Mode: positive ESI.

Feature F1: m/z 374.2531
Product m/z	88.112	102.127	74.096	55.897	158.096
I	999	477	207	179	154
assignment	C5H14N+	C6H16N+	C4H12N+	-	C11H12N+
Annotation?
Tentative composition C19H36NO6+. Confidence 0.57. Retention time: 1222 s. CE 30.

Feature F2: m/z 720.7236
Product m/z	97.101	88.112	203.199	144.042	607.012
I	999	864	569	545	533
assignment	C7H13+	C5H14N+	-	-	-
Best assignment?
Probably Cer 47:0;O3, C47H95NO4, as [M+H-H2O]+. A better scan would help confirm this. Confidence 0.71. Retention time: 1222 s. CE 30.

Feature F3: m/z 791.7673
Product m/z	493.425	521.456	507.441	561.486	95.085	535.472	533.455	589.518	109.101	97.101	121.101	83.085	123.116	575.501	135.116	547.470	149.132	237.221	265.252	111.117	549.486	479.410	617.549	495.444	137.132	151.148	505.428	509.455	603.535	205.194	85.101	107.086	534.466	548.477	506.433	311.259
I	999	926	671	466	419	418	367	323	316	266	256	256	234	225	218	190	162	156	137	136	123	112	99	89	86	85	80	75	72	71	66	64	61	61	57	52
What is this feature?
Small ions: 151.148 C11H19+, 149.132 C11H17+, 137.132 C10H17+, 135.116 C10H15+, 123.116 C9H15+, 121.101 C9H13+, 111.117 C8H15+, 109.101 C8H13+, 107.086 C8H11+, 97.101 C7H13+, 95.085 C7H11+, 85.101 C6H13+, 83.085 C6H11+. No confident formula. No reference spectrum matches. The spectrum may be mixed. Retention time: 1222 s. CE 30.

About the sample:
Organism or sample type: Caenorhabditis elegans
MS platform: Thermo Orbitrap ID-X Tribrid
Material: whole worms (day 1 adults)
Time: day 1 adult
Medium: NGM plates with OP50, 51 mM NaCl
Genotype: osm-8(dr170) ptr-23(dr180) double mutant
Method: positive mode lipidomics, C18
Run details: sample source: C.Elegans tissue
Project: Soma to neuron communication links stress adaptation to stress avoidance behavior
